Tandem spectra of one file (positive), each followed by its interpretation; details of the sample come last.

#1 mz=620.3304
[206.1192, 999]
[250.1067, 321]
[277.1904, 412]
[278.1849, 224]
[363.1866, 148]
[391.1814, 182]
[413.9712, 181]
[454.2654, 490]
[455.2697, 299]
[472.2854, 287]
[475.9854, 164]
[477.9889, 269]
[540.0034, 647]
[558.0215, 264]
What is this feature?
Best ion formula, uncertain: C31H47N4O9+. The selected precursor is its M+1 isotope peak. Estimated probability 0.59. Elutes at 4.4 min.

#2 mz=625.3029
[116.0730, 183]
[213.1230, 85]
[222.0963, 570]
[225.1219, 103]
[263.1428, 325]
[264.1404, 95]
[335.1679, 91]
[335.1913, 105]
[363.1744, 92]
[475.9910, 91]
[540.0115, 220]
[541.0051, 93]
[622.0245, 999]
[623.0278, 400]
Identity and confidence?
Best ion formula, uncertain: C29H45N4O11+. A better scan would help confirm this. Some main peaks are unassigned, so the spectrum may be mixed. Elutes at 3.7 min.

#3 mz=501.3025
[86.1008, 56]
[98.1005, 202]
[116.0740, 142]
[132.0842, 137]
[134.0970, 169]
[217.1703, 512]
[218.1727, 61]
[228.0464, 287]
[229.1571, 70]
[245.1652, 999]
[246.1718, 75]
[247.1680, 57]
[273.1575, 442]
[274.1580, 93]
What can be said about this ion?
Low-mass fragments fit 134.0970 C9H12N+. Formula: undetermined. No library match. Elutes at 4.5 min.

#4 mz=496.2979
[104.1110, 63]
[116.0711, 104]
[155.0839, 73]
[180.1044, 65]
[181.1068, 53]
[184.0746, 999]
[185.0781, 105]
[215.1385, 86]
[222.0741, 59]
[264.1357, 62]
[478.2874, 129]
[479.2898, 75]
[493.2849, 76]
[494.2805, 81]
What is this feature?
Best ion formula, uncertain: C23H47NO8P+. A better scan would help confirm this. Estimated probability 0.75. Elutes at 4.2 min.
Assigned peaks: 264.1357 C11H23NO4P+; 181.1068 C7H17O5+; 155.0839 C5H16O3P+; 116.0711 C5H10NO2+

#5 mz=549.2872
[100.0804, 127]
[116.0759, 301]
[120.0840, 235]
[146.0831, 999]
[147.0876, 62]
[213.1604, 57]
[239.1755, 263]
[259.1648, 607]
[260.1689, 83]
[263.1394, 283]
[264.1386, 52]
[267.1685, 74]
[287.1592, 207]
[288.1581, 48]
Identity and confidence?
Best ion formula, uncertain: C27H41N4O8+. Estimated probability 0.63. Elutes at 3.7 min.
Assigned peaks: 287.1592 C13H23N2O5+; 264.1386 C18H18NO+; 263.1394 C14H19N2O3+; 259.1648 C12H23N2O4+; 239.1755 C13H23N2O2+; 213.1604 C11H21N2O2+; 146.0831 C9H10N2+•

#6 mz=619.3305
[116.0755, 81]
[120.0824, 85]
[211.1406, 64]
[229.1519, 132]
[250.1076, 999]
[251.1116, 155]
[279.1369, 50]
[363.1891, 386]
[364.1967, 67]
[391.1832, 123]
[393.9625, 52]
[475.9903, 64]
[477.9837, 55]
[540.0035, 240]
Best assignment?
Best ion formula, uncertain: C31H47N4O9+. Estimated probability 0.72. Elutes at 4.4 min.
Assigned peaks: 391.1832 C15H27N4O8+; 364.1967 C16H30NO8+; 363.1891 C14H27N4O7+; 250.1076 C13H16NO4+; 211.1406 C6H19N4O4+

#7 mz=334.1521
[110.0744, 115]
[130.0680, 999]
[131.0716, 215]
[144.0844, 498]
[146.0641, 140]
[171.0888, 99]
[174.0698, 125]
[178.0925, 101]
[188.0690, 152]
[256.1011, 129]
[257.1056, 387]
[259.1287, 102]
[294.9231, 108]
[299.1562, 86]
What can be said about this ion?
Ion formula C20H20N3O2+; adduct and structure open. A better scan would help confirm this. Some main peaks are unassigned, so the spectrum may be mixed. Elutes at 4.2 min.

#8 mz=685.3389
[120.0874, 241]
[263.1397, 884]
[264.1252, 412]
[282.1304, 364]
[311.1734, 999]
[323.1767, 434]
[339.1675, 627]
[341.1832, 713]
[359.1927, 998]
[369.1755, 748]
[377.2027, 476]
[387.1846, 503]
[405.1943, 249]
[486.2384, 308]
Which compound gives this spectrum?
C35H49N4O10+; most likely C35H48N4O10 as [M+H]+. No structure assigned. Estimated probability 0.78. Elutes at 4.1 min.
Assigned peaks: 377.2027 C15H29N4O7+; 323.1767 C20H23N2O2+; 264.1252 C14H18NO4+; 263.1397 C14H19N2O3+
Ranked candidates for C35H48N4O10 [M+H]+: CC(C)CC(NC(=O)C(Cc1ccccc1)NCC(=O)C(O)C(O)C(O)CO)C(=O)NC(Cc1ccccc1)C(=O)N1CCCC1C(=O)O (in silico), p=0.10; CCC(C)C(NC(=O)C(Cc1ccccc1)NCC(=O)C(O)C(O)C(O)CO)C(=O)NC(Cc1ccccc1)C(=O)N1CCCC1C(=O)O (in silico), p=0.04; other, p=0.86

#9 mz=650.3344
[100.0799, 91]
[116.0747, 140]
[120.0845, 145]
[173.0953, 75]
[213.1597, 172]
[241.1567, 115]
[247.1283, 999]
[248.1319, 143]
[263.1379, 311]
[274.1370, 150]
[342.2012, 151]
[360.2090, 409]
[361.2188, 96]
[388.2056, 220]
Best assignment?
C31H48N5O10+; most likely C31H47N5O10 as [M+H]+. No structure assigned. Class: Carboxylic acids and derivatives. Estimated probability 0.77. Elutes at 3.8 min.
Assigned peaks: 361.2188 C25H29O2+; 360.2090 C11H30N5O8+; 274.1370 C6H20N5O7+; 247.1283 C10H19N2O5+; 241.1567 C12H21N2O3+; 213.1597 C11H21N2O2+

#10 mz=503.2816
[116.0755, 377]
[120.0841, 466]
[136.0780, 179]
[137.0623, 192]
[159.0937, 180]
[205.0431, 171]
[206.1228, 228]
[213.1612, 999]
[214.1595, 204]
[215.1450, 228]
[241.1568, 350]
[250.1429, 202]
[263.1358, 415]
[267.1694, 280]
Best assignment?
C26H39N4O6+; most likely C26H38N4O6 as [M+H]+. No structure assigned. A better scan would help confirm this. Estimated probability 0.87. Elutes at 3.9 min.
Assigned peaks: 267.1694 C14H23N2O3+; 263.1358 C9H19N4O5+; 241.1568 C12H21N2O3+; 215.1450 C15H19O+; 214.1595 C15H20N+; 213.1612 C11H21N2O2+

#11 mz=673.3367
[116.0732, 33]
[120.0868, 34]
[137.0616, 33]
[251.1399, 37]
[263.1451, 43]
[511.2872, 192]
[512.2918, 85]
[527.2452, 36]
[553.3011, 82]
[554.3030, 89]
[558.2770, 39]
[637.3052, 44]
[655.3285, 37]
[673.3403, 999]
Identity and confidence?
C32H50N4NaO10+; most likely C32H50N4O10 as [M+Na]+. No structure assigned. This ion alone may not settle the call. Estimated probability 0.83. Elutes at 4.0 min.
Assigned peaks: 673.3403 C32H50N4NaO10+ (precursor); 655.3285 C32H48N4NaO9+ (loss of H2O); 558.2770 C27H41N3NaO8+; 554.3030 C25H45N3NaO9+; 263.1451 C19H19O+

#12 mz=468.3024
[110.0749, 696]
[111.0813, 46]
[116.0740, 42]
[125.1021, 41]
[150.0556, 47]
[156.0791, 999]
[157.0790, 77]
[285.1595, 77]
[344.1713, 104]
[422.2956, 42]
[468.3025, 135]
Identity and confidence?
Best ion formula, uncertain: C24H42N3O6+. A better scan would help confirm this. Estimated probability 0.72. Elutes at 4.2 min.
Assigned peaks: 468.3025 C24H42N3O6+ (precursor); 150.0556 C8H8NO2+; 111.0813 C7H11O+
Ranked candidates for C24H41N3O6 [M+H]+: CCCCCCCCC1OOC(CCCCCCCC(=O)NC(Cc2cnc[nH]2)C(=O)O)O1 (in silico), p=0.13; other, p=0.87

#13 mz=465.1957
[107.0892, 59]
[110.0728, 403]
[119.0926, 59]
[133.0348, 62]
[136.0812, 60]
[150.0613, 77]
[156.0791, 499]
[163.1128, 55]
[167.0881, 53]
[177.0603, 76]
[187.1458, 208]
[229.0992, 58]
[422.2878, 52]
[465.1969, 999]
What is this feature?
C24H30N2NaO6+; most likely C24H30N2O6 as [M+Na]+. No structure assigned. Class: Cinnamic acids and derivatives. This ion alone may not settle the call. Estimated probability 0.81. Elutes at 4.1 min.
Assigned peaks: 465.1969 C24H30N2NaO6+ (precursor); 163.1128 C11H15O+; 156.0791 C9H11NNa+

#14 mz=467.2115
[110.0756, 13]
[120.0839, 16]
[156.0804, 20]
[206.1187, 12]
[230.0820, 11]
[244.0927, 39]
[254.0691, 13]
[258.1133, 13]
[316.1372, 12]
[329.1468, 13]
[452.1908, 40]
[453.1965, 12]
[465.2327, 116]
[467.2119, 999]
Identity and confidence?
Ion formula C24H32N2NaO6+; adduct and structure open. This ion alone may not settle the call. Elutes at 3.9 min.

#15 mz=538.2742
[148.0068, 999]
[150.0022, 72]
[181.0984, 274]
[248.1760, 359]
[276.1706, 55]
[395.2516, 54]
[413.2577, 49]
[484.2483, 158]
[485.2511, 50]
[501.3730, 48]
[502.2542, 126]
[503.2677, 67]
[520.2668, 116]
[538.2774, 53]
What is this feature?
C26H45NNaO7S+; most likely C26H45NO7S as [M+Na]+. No structure assigned. A better scan would help confirm this. Estimated probability 0.79. Elutes at 4.2 min.
Assigned peaks: 538.2774 C26H45NNaO7S+ (precursor); 413.2577 C19H41O7S+; 148.0068 C4H6NO3S+
Ranked candidates for C26H45NO7S [M+Na]+: taurohyocholic acid, CC(CCC(=O)NCCS(=O)(=O)O)C1CCC2C3C(O)C(O)C4CC(O)CCC4(C)C3CCC12C, p=0.07; CC(CCC(=O)NCCS(=O)(=O)O)C1CCC2C3CC(O)C4CC(O)CCC4(C)C3CC(O)C12C, p=0.04; CC(CCC(=O)NCCS(=O)(=O)O)C1CCC2C3(O)CCC4CC(O)CCC4(C)C3CC(O)C12C, p=0.04; CC(CCC(=O)NCCS(=O)(=O)O)C1CCC2C3C(O)CC4CC(O)CCC4(C)C3(O)CCC12C, p=0.03; other, p=0.82

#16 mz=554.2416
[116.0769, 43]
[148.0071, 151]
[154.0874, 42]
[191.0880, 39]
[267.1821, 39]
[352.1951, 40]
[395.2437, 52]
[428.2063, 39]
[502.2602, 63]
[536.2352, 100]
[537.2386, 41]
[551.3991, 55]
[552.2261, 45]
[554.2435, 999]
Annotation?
Mass differences fit H2O to 536.2352. Low-mass fragments fit 154.0874 C8H12NO2+. Formula: undetermined. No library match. Elutes at 4.6 min.

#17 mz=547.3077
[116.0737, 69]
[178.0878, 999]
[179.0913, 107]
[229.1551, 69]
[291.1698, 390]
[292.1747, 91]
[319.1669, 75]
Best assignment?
C28H43N4O7+; most likely C28H42N4O7 as [M+H]+. No structure assigned. Estimated probability 0.80. Elutes at 4.1 min.
Assigned peaks: 319.1669 C17H23N2O4+; 291.1698 C16H23N2O3+; 229.1551 C11H21N2O3+; 178.0878 C10H12NO2+

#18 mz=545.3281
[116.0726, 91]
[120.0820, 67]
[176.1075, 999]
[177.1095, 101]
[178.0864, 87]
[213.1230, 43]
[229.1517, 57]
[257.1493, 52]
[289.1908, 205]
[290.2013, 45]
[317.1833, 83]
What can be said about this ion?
C29H45N4O6+; most likely C29H44N4O6 as [M+H]+. No structure assigned. Estimated probability 0.74. Elutes at 4.3 min.
Assigned peaks: 317.1833 C13H25N4O5+; 289.1908 C17H25N2O2+; 257.1493 C12H21N2O4+; 213.1230 C10H17N2O3+; 178.0864 C10H12NO2+; 176.1075 C11H14NO+; 120.0820 C8H10N+

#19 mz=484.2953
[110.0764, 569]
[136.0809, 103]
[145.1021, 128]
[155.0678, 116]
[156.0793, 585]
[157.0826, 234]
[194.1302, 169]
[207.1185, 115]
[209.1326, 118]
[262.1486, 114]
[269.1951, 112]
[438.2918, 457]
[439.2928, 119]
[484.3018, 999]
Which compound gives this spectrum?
Mass differences fit CH2O2 to 438.2918. Low-mass fragments fit 145.1021 C11H13+. Formula: undetermined. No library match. Elutes at 4.0 min.

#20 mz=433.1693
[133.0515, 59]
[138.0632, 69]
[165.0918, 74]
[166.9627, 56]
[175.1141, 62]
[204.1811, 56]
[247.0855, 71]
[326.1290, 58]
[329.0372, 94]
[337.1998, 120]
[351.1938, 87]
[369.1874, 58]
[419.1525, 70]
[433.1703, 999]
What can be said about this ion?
Ion formula C23H26N2NaO5+; adduct and structure open. This ion alone may not settle the call. Elutes at 4.3 min.

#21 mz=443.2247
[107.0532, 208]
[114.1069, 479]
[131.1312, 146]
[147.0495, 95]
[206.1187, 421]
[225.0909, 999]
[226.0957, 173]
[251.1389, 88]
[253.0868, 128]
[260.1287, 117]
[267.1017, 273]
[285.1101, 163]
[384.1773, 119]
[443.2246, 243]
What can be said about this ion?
C23H31N4O5+; most likely C23H30N4O5 as [M+H]+. No structure assigned. Estimated probability 0.88. Elutes at 3.8 min.
Assigned peaks: 443.2246 C23H31N4O5+ (precursor); 384.1773 C20H24N4O4+•; 285.1101 C15H15N3O3+•; 267.1017 C17H15O3+; 260.1287 C15H18NO3+; 253.0868 C16H13O3+; 251.1389 C13H19N2O3+; 225.0909 C15H13O2+; 206.1187 C12H16NO2+

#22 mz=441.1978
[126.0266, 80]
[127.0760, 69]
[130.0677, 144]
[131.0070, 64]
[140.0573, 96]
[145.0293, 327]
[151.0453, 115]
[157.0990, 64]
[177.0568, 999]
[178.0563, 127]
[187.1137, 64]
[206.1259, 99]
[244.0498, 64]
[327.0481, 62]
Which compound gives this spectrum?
Tentatively Diferuloyl putrescine, COc1cc(C=CC(=O)NCCCCNC(=O)C=Cc2ccc(O)c(OC)c2)ccc1O or a related isomer (C24H28N2O6, [M+H]+). Estimated probability 0.58. Elutes at 4.2 min.
Assigned peaks: 177.0568 C13H7N+•; 145.0293 C9H5O2+; 127.0760 C7H11O2+
Ranked candidates for C24H28N2O6 [M+H]+: Diferuloyl putrescine, COc1cc(C=CC(=O)NCCCCNC(=O)C=Cc2ccc(O)c(OC)c2)ccc1O, p=0.44; other, p=0.56

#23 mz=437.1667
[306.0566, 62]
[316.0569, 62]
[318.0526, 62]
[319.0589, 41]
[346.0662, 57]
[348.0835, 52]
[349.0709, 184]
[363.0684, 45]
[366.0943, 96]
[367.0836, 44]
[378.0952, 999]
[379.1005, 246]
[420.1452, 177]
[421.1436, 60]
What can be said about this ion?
Mass differences fit NH3 to 420.1452, C3H9N to 378.0952. Formula: undetermined. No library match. Elutes at 4.0 min.

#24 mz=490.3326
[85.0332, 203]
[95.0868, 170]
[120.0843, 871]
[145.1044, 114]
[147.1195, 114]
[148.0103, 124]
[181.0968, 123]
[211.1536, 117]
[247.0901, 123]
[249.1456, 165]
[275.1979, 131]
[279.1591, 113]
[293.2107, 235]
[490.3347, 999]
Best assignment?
Low-mass fragments fit 95.0868 C7H11+. Formula: undetermined. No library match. Elutes at 4.3 min.

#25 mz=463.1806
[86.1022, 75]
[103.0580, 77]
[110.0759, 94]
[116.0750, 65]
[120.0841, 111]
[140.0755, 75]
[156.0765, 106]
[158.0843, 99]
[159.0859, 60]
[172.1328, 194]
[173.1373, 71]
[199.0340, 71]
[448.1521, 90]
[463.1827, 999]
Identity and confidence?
Tentatively Diferuloyl putrescine, COc1cc(C=CC(=O)NCCCCNC(=O)C=Cc2ccc(O)c(OC)c2)ccc1O or a related isomer (C24H28N2O6, [M+Na]+). This ion alone may not settle the call. Estimated probability 0.66. Elutes at 4.2 min.
Assigned peaks: 463.1827 C24H28N2NaO6+ (precursor); 172.1328 C9H18NO2+; 158.0843 C10H10N2+•

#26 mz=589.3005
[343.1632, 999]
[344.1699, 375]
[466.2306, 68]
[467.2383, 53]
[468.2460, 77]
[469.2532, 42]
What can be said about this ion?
[M+H]+ of C33H40N4O6; best candidate, uncertain: C=CC1=C(C)C(CC2=NC(=Cc3[nH]c(CC4NC(=O)C(C)=C4CC)c(C)c3CCC(=O)O)C(CCC(=O)O)=C2C)NC1=O. Estimated probability 0.55. Elutes at 4.5 min.
Assigned peaks: 344.1699 C14H24N4O6+•
Ranked candidates for C33H40N4O6 [M+H]+: C=CC1=C(C)C(CC2=NC(=Cc3[nH]c(CC4NC(=O)C(C)=C4CC)c(C)c3CCC(=O)O)C(CCC(=O)O)=C2C)NC1=O, p=0.55; other, p=0.45

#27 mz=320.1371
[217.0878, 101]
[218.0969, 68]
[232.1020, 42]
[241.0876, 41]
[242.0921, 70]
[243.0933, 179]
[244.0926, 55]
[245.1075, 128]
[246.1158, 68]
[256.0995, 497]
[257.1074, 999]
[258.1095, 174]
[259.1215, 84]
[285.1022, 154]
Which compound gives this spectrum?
C19H18N3O2+; most likely C19H17N3O2 as [M+H]+. No structure assigned. Estimated probability 0.83. Elutes at 4.1 min.
Assigned peaks: 285.1022 C19H13N2O+ (loss of H2O + NH3); 259.1215 C18H15N2+ (loss of CH3NO2); 257.1074 C18H13N2+ (loss of CH5NO2); 256.0995 C18H12N2+•; 245.1075 C17H13N2+ (loss of C2H5NO2); 243.0933 C17H11N2+ (loss of C2H7NO2); 242.0921 C13H12N3O2+ (loss of C6H6); 218.0969 C16H12N+; 217.0878 C16H11N+•
Ranked candidates for C19H17N3O2 [M+H]+: 2-amino-3-[2-(1H-indol-3-yl)-1H-indol-3-yl]propanoic acid, NC(Cc1c(-c2c[nH]c3ccccc23)[nH]c2ccccc12)C(=O)O, p=0.17; other, p=0.83

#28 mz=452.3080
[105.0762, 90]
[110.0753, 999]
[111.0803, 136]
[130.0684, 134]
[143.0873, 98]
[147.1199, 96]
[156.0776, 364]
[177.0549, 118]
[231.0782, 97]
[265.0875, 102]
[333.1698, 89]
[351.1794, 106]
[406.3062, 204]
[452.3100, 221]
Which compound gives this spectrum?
Mass differences fit CH2O2 to 406.3062. Formula: undetermined. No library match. Elutes at 4.6 min.

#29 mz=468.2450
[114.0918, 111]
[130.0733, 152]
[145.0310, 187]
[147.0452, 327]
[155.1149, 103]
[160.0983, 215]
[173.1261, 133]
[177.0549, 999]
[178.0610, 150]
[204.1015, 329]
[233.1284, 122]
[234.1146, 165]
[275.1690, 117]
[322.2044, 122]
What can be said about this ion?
C26H34N3O5+; most likely C26H33N3O5 as [M+H]+. No structure assigned. Estimated probability 0.77. Elutes at 3.7 min.
Assigned peaks: 322.2044 C21H26N2O+•; 275.1690 C20H21N+•; 234.1146 C13H16NO3+; 233.1284 C13H17N2O2+; 204.1015 C12H14NO2+; 177.0549 C10H9O3+; 160.0983 C7H14NO3+; 147.0452 C9H7O2+; 114.0918 C6H12NO+
Ranked candidates for C26H33N3O5 [M+H]+: COc1cc(C=CC(=O)NCCCCNCCCNC(=O)C=Cc2ccc(O)cc2)ccc1O, p=0.15; COc1cc(C=CC(=O)N(CCCN)CCCCNC(=O)C=Cc2ccc(O)cc2)ccc1O, p=0.04; COc1cc(C=CC(=O)NCCCNCCCCNC(=O)C=Cc2ccc(O)cc2)ccc1O, p=0.03; other, p=0.78

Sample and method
Sample origin: Mus musculus
MS platform: maXis 4G
Study design: Mice were gavaged with vehicle or bile acids (glycocholic, taurocholic, a mix of novel phenylalanocholic, leucocholic and tyrosocholic acids, and PLT). Feces, blood and gut and liver tissues were sampled to follow bile acid metabolism and distribution.
Run details: extract: methanol-water (7:3); material: feces; treatment: taurocholic acid gavage; time: time point 2
Data set: Bile acids gavage experiment
Tags: bile acids, mice
